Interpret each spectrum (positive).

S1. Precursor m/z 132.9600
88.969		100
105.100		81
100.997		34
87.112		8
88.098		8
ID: Likely inorganic or metal-containing ion. A better scan would help confirm this. Confidence 0.78. Retention 10.6 min.

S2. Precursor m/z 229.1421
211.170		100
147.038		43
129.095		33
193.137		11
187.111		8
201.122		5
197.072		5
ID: Best ion formula, uncertain: C12H21O4+. A better scan would help confirm this. Much of the strong signal is not assigned to this ion. Retention 10.6 min.

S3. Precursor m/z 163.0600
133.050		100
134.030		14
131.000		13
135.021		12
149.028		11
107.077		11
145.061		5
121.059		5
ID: Best ion formula, uncertain: C6H11O5+. A better scan would help confirm this. Confidence 0.77. Retention 10.6 min.
Annotated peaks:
  133.050: C5H9O4+

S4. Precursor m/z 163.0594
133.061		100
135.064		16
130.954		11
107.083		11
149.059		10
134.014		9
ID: Best ion formula, uncertain: C6H11O5+. A better scan would help confirm this. Much of the strong signal is not assigned to this ion. Retention 10.6 min.

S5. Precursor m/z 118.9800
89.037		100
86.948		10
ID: Likely inorganic or metal-containing ion. A better scan would help confirm this. Confidence 0.78. Retention 10.6 min.

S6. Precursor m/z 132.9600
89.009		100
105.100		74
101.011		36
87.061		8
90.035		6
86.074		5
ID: Likely inorganic or metal-containing ion. A better scan would help confirm this. Confidence 0.78. Retention 10.6 min.

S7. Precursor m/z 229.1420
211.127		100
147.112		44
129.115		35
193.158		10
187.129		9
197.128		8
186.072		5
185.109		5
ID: Best ion formula, uncertain: C12H21O4+. A better scan would help confirm this. Much of the strong signal is not assigned to this ion. Retention 10.6 min.

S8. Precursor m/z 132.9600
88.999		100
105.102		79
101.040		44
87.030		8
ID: Likely inorganic or metal-containing ion. A better scan would help confirm this. Confidence 0.78. Retention 10.6 min.

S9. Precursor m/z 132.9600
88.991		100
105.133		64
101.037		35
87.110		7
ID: Likely inorganic or metal-containing ion. A better scan would help confirm this. Confidence 0.78. Retention 10.6 min.

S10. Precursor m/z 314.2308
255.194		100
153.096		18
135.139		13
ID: Best ion formula, uncertain: C17H32NO4+. A better scan would help confirm this. Confidence 0.64. Retention 10.7 min.
Annotated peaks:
  255.194: C15H27O3+

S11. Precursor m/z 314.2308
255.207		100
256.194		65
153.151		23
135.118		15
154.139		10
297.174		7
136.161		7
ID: Best ion formula, uncertain: C17H32NO4+. A better scan would help confirm this. Much of the strong signal is not assigned to this ion. Retention 10.7 min.

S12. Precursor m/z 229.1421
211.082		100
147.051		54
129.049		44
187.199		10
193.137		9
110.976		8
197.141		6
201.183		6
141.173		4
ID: Best ion formula, uncertain: C12H21O4+. A better scan would help confirm this. Much of the strong signal is not assigned to this ion. Retention 10.6 min.

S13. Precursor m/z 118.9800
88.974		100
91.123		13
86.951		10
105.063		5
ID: Likely inorganic or metal-containing ion. A better scan would help confirm this. Confidence 0.78. Retention 10.6 min.

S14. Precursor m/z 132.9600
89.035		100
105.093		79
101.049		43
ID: Likely inorganic or metal-containing ion. A better scan would help confirm this. Confidence 0.78. Retention 10.7 min.

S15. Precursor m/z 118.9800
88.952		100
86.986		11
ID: Likely inorganic or metal-containing ion. A better scan would help confirm this. Confidence 0.78. Retention 10.7 min.

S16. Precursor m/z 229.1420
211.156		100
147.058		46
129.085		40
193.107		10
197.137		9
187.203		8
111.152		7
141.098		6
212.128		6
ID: Best ion formula, uncertain: C12H21O4+. A better scan would help confirm this. Much of the strong signal is not assigned to this ion. Retention 10.6 min.

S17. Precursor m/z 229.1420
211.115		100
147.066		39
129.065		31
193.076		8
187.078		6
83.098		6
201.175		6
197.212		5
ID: The ion is C12H21O4+. A better scan would help confirm this. Much of the strong signal is not assigned to this ion. Retention 10.6 min.

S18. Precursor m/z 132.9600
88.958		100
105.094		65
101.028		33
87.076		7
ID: Likely inorganic or metal-containing ion. A better scan would help confirm this. Confidence 0.78. Retention 10.6 min.

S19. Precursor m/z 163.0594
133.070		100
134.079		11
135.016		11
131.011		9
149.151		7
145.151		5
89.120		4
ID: Best ion formula, uncertain: C6H11O5+. A better scan would help confirm this. Much of the strong signal is not assigned to this ion. Retention 10.6 min.

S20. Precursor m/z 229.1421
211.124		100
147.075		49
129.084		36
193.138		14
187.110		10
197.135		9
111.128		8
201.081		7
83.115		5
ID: Best ion formula, uncertain: C12H21O4+. A better scan would help confirm this. Much of the strong signal is not assigned to this ion. Retention 10.7 min.

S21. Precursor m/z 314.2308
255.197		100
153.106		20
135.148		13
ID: Best ion formula, uncertain: C17H32NO4+. A better scan would help confirm this. Confidence 0.59. Retention 10.7 min.
Annotated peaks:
  255.197: C15H27O3+

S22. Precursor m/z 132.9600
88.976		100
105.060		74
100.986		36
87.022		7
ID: Likely inorganic or metal-containing ion. A better scan would help confirm this. Confidence 0.78. Retention 10.7 min.

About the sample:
Sample origin: Homo sapiens
Acquired on: LTQ Orbitrap Velos (Thermo Scientific)
Material: maternal plasma
Study: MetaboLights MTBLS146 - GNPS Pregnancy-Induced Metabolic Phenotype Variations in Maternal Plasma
